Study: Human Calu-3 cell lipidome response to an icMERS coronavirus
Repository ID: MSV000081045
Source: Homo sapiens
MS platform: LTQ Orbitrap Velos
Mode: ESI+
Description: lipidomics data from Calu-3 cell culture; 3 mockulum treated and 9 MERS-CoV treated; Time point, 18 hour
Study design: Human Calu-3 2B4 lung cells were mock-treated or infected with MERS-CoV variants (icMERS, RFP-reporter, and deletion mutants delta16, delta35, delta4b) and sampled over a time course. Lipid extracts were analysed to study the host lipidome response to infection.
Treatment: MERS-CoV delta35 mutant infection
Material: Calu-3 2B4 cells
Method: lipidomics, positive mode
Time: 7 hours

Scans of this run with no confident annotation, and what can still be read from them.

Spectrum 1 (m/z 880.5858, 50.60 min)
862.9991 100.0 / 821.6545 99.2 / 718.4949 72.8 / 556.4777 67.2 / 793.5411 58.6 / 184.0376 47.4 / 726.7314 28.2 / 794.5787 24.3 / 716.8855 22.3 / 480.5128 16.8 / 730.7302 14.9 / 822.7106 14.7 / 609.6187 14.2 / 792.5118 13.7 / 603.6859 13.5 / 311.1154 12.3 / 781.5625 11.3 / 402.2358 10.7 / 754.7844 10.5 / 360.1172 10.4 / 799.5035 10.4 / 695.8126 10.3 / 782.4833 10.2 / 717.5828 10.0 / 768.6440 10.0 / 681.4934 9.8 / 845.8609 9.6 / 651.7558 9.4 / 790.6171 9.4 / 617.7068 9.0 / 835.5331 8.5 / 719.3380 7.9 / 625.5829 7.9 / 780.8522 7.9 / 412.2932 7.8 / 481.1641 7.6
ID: Ion formula probably C45H87NO13P+.

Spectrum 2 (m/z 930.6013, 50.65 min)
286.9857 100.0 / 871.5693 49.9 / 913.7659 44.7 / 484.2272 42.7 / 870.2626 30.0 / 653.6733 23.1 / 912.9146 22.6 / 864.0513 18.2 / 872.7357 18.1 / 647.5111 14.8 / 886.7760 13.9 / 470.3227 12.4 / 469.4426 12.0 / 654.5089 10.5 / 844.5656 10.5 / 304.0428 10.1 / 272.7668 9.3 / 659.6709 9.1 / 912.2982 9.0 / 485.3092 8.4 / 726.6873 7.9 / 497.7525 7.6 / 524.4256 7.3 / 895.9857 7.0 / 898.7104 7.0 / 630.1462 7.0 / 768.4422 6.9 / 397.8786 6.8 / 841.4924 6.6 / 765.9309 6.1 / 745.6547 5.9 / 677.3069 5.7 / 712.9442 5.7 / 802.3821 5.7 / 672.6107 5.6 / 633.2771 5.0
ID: Ion formula probably C49H89NO13P+.

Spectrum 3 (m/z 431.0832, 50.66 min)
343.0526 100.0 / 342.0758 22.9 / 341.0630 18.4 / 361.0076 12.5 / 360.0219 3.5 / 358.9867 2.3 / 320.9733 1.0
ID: Candidate ion formulas, none certain: C21H16N2NaO7+ 0.15. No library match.
